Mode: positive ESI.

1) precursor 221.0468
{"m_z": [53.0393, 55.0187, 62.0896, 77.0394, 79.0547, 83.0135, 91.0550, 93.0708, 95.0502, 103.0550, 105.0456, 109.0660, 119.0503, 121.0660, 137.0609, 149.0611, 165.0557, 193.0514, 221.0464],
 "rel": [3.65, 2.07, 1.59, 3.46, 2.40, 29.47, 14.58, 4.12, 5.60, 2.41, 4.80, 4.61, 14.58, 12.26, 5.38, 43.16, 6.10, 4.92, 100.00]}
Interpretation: Tentative composition C11H9O5+. A better scan would help confirm this. Retention time: 229 s.
Peak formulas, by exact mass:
53.0393 = C4H5+ (loss of C7H4O5)
55.0187 = C3H3O+ (loss of C8H6O4)
77.0394 = C6H5+ (loss of C5H4O5)
83.0135 = C4H3O2+ (loss of C7H6O3)
91.0550 = C7H7+ (loss of C4H2O5)
103.0550 = C8H7+ (loss of C3H2O5)
119.0503 = C8H7O+ (loss of C3H2O4)
121.0660 = C8H9O+ (loss of C3O4)
137.0609 = C8H9O2+ (loss of C3O3)
149.0611 = C9H9O2+ (loss of C2O3)
165.0557 = C9H9O3+ (loss of C2O2)
193.0514 = C10H9O4+ (loss of CO)
221.0464 = C11H9O5+ (precursor)

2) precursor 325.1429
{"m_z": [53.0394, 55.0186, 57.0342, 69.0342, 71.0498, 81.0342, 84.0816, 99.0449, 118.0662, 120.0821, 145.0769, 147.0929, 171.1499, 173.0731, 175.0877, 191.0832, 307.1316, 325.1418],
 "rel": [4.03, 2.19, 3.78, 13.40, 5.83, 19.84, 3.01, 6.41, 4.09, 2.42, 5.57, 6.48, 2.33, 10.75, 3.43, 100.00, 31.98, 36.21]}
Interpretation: Likely Quinoxalinedione + 2Methyl +, Cc1cc2[nH]c(=O)c(=O)n(CC(O)C(O)C(O)CO)c2cc1C (C15H20N2O6, [M+H]+). Class: Diazanaphthalenes. Retention time: 231 s.
Peak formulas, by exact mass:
53.0394 = C4H5+
69.0342 = C4H5O+
71.0498 = C4H7O+
81.0342 = C5H5O+
99.0449 = C5H7O2+
118.0662 = C8H8N+
145.0769 = C9H9N2+ (loss of C6H12O6)
147.0929 = C9H11N2+ (loss of C6H10O6)
191.0832 = C10H11N2O2+ (loss of C5H10O4)
307.1316 = C15H19N2O5+ (loss of H2O)
325.1418 = C15H21N2O6+ (precursor)
Structure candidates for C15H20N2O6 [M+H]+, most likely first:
Quinoxalinedione + 2Methyl +, Cc1cc2[nH]c(=O)c(=O)n(CC(O)C(O)C(O)CO)c2cc1C: 0.83
none of these: 0.17

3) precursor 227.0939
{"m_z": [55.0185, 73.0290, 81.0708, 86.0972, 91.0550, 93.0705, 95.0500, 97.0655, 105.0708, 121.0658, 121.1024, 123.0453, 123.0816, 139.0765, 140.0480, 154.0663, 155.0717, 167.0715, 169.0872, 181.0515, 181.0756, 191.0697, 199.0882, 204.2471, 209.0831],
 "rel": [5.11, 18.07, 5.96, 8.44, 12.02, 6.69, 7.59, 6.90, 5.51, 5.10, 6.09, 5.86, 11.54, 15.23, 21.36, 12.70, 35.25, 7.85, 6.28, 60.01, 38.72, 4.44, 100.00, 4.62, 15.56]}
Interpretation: Tentative composition C11H15O5+. This spectrum alone may not be enough to confirm it. Retention time: 233 s.

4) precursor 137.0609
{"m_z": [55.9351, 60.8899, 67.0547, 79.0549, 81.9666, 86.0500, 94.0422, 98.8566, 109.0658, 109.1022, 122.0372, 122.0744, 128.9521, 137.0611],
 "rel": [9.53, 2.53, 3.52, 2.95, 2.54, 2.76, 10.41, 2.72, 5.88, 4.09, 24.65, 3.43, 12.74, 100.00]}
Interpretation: Tentative composition C8H9O2+. Retention time: 235 s.
Peak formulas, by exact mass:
67.0547 = C5H7+ (loss of C3H2O2)
79.0549 = C6H7+ (loss of C2H2O2)
94.0422 = C6H6O+•
109.0658 = C7H9O+ (loss of CO)
122.0372 = C7H6O2+•
137.0611 = C8H9O2+ (precursor)

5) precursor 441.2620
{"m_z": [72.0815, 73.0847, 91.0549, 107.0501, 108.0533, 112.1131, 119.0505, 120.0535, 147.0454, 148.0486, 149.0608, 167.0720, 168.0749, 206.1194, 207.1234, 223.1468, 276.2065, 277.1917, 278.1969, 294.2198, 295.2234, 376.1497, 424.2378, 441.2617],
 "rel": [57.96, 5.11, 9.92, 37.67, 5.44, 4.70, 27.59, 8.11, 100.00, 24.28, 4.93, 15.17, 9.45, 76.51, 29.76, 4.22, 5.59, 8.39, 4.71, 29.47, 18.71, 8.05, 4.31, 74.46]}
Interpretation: Low-mass fragments fit 107.0501 C7H7O+, 91.0549 C7H7+, 72.0815 C4H10N+. Candidate ion formulas, none certain: C22H37N2O7+, score 0.49. Retention time: 239 s.

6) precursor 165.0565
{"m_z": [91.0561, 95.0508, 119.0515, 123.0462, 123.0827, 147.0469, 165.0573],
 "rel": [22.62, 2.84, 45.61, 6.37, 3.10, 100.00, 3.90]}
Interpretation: Tentative composition C9H9O3+. A better scan would help confirm this. Retention time: 242 s.

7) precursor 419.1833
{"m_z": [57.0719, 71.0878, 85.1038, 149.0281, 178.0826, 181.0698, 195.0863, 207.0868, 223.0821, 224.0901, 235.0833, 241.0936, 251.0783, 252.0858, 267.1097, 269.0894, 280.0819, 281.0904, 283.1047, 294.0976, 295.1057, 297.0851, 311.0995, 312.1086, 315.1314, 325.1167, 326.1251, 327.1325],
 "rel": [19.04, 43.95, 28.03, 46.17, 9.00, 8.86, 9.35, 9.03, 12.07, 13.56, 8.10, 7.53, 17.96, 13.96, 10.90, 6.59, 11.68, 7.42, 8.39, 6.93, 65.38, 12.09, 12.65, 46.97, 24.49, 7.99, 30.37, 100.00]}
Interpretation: Candidate ion formulas, none certain: C22H28FN2O3S+, score 0.90. The first would be C22H27FN2O3S as [M+H]+. Under C22H28FN2O3S+: main product ions: 327.1325 C19H20FN2S+, 325.1167 C19H18FN2S+, 315.1314 C21H16FN2+, 312.1086 C15H19FNO3S+, 294.0976 C15H17FNO2S+, 280.0819 C14H15FNO2S+, 224.0901 C12H15FNS+, 207.0868 C9H16FO2S+, 195.0863 C8H16FO2S+, 149.0281 C5H9O3S+. Retention time: 258 s.

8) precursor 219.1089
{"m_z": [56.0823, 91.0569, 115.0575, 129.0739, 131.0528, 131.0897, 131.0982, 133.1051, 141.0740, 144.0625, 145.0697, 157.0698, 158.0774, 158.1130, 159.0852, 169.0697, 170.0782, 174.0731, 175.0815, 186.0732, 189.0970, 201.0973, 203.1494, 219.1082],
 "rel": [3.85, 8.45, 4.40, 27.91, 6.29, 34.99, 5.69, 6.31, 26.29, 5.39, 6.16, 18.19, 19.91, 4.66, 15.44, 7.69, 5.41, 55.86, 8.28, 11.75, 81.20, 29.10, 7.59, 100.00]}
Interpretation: Mass differences fit H2O to 201.0973, CH2O to 189.0970. Retention time: 266 s.

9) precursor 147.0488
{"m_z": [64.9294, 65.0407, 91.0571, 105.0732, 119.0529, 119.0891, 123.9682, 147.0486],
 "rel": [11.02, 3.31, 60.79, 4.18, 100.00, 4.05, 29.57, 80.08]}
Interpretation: Mass differences fit CO to 119.0529. Candidate ion formulas, none certain: C6H11O2S+, score 0.24. Retention time: 280 s.

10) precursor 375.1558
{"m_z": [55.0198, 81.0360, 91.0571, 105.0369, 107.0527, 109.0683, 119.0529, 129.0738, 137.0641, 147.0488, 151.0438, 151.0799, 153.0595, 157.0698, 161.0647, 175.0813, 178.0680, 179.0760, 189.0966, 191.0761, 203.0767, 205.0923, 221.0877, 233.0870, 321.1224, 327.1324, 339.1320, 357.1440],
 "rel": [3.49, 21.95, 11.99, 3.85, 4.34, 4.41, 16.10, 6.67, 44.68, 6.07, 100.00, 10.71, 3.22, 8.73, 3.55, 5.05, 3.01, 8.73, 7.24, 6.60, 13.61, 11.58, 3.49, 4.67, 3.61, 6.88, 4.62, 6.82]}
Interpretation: Candidate ion formulas, none certain: C20H24FN2O2S+, score 0.49. Retention time: 282 s.

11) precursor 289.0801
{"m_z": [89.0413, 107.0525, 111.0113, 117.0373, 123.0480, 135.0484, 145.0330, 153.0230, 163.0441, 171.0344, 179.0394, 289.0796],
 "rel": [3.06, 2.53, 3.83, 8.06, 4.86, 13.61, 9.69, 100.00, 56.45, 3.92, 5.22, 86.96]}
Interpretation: Candidate ion formulas, none certain: C15H11F2N2O2+, score 0.66. The first would be C15H10F2N2O2 as [M+H]+. Retention time: 294 s.

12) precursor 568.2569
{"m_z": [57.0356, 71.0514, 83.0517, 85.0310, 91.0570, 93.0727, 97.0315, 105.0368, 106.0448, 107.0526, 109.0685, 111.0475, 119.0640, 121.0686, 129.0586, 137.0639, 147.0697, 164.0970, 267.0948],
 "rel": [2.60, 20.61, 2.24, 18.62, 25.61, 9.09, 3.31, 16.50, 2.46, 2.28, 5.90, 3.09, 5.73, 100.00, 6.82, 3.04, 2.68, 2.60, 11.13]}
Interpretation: Likely formula C26H43NO9S ([M+Na]+, ion C26H43NNaO9S+). Another ion of the same compound would help confirm this. Retention time: 308 s.
Peak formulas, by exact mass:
91.0570 = C4H11S+
105.0368 = C4H9OS+
121.0686 = C5H13OS+

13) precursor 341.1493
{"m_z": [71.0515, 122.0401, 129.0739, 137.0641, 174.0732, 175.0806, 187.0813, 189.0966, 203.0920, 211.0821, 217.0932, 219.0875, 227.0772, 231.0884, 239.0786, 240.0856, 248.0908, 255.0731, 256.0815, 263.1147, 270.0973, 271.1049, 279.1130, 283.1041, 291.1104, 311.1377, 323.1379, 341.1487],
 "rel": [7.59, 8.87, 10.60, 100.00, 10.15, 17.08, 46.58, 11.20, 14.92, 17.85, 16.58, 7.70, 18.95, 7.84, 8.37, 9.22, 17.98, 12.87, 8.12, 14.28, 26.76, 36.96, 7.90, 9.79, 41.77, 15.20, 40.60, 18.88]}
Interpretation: Likely formula C17H22N2O4 ([M+Na]+, ion C17H22N2NaO4+). Another ion of the same compound would help confirm this. Retention time: 313 s.
Peak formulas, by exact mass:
174.0732 = C5H13NNaO4+ (loss of C12H9N)
203.0920 = C10H14NNaO2+•
239.0786 = C12H12N2NaO2+ (loss of C5H10O2)
248.0908 = C11H15NNaO4+ (loss of C6H7N)
263.1147 = C15H16N2NaO+ (loss of C2H6O3)
270.0973 = C13H15N2NaO3+•
271.1049 = C13H16N2NaO3+ (loss of C4H6O)
311.1377 = C16H20N2NaO3+ (loss of CH2O)
323.1379 = C17H20N2NaO3+ (loss of H2O)
341.1487 = C17H22N2NaO4+ (precursor)

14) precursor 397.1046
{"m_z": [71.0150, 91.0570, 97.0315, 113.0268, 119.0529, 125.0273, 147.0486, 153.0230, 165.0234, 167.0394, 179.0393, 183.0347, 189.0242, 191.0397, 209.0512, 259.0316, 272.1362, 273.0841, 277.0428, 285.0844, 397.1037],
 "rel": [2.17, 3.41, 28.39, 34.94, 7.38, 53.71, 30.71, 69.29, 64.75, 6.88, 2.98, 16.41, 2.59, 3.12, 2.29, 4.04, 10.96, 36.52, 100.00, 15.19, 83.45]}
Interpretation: Candidate ion formulas, none certain: C12H21N4O9S+, score 0.09. Retention time: 313 s.

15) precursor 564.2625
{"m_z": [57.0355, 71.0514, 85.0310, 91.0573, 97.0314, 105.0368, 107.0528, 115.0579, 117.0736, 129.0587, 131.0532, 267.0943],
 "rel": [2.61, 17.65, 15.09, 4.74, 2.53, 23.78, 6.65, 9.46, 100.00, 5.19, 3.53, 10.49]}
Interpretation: Tentative composition C27H43NNaO8S+. Another ion of the same compound would help confirm this. Retention time: 323 s.
Peak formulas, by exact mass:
91.0573 = C4H11S+
105.0368 = C4H9OS+
107.0528 = C4H11OS+
115.0579 = C6H11S+
117.0736 = C6H13S+

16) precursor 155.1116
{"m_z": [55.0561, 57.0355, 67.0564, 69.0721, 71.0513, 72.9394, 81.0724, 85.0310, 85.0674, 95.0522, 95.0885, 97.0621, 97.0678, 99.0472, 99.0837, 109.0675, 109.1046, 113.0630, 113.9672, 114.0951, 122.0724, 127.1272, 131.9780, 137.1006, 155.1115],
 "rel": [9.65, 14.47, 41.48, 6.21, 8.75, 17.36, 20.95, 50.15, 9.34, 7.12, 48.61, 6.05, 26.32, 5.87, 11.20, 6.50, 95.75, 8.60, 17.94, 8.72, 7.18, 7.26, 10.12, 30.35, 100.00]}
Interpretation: Mass differences fit H2O to 137.1006, CH2O2 to 109.1046. Retention time: 335 s.

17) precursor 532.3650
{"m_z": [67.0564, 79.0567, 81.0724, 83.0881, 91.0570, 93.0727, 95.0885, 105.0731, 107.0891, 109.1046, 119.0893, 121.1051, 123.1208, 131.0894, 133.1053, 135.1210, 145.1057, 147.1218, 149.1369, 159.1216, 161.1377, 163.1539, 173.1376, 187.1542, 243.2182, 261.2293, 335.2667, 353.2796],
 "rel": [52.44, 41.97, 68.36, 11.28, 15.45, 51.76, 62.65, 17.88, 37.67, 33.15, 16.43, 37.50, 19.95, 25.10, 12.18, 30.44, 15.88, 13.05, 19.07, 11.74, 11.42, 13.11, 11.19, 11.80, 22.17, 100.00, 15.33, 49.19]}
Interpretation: Tentative composition C29H51NNaO6+. Another ion of the same compound would help confirm this. Much of the strong signal is not assigned to this ion. Retention time: 448 s.

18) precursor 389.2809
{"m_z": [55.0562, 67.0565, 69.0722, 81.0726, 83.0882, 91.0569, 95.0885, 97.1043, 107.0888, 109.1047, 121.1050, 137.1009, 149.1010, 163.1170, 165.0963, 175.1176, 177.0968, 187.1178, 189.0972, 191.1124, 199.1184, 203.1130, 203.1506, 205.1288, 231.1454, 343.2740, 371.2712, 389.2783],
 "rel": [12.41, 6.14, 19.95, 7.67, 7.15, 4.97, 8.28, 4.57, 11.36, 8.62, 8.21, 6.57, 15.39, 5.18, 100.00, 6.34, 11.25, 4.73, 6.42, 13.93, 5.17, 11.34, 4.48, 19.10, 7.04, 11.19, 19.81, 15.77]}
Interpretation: Mass differences fit H2O to 371.2712, CH2O2 to 343.2740. Retention time: 482 s.

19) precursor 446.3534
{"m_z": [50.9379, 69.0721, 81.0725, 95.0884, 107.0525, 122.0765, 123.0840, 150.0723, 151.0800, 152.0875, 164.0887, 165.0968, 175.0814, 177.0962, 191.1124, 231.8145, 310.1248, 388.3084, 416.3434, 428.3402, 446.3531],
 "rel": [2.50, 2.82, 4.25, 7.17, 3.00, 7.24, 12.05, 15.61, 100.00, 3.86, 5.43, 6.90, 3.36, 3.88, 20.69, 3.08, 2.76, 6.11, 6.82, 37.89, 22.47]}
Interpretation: Tentative composition C28H49NOP+. Possibly formed in the source. Much of the strong signal is not assigned to this ion. Retention time: 514 s.

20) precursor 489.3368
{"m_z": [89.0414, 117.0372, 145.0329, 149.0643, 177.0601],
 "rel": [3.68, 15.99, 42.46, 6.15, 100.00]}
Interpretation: Tentative composition C31H46NaO3+. Another ion of the same compound would help confirm this. Much of the strong signal is not assigned to this ion. Retention time: 544 s.

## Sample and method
Species: Mus musculus
Acquired on: Q Exactive
Data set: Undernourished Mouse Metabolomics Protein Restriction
